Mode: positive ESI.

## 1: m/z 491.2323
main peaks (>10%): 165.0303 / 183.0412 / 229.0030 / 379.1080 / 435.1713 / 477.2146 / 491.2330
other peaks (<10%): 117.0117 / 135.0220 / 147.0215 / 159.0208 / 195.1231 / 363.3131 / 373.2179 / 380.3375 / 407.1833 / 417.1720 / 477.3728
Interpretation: Best ion formula, uncertain: C23H41O7P2+. (p = 0.59). tR 1.7 min.
Assigned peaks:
m/z 165.0303 C5H10O4P+
m/z 229.0030 C5H11O6P2+
m/z 379.1080 C15H25O7P2+ (loss of C8H16)
m/z 435.1713 C19H33O7P2+ (loss of C4H8)
m/z 477.2146 C22H39O7P2+ (loss of CH2)
m/z 491.2330 precursor

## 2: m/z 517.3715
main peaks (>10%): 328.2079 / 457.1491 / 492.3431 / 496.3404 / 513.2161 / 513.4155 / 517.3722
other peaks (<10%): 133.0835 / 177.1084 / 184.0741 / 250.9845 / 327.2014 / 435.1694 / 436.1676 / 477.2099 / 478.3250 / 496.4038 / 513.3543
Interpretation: Best ion formula, uncertain: C26H54NaO8+. This ion alone may not settle the call. Some main peaks are unassigned, so the spectrum may be mixed. tR 1.7 min.

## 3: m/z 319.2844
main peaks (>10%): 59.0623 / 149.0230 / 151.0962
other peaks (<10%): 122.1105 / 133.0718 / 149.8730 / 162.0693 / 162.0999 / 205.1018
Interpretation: Ion formula C18H39O4+; adduct and structure open. This ion alone may not settle the call. tR 1.8 min.

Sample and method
Organism or sample type: Mus musculus
Run details: time: 1 year old; material: retinal tissue; method: QTOF positive mode; sex: male
Study: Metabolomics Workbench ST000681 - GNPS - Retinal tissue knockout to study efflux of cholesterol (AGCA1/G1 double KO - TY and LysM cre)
